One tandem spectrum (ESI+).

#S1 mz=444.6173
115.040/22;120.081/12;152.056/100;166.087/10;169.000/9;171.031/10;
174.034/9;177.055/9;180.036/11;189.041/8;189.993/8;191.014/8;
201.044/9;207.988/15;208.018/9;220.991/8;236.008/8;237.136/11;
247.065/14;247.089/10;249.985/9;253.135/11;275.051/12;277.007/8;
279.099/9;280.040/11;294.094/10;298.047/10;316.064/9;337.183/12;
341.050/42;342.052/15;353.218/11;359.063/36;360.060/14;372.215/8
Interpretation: Low-mass fragments fit 115.040 C5H7O3+. No formula scored well. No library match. Retention time: 1.4 min.

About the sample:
Species: Solanum tuberosum
Mass spectrometer: maXis Impact
Run details: treatment: Baked; material: potato tuber; method: C18 reversed-phase, positive polarity, maXis Impact; flesh color: White; strain: Russet Burbank
Title: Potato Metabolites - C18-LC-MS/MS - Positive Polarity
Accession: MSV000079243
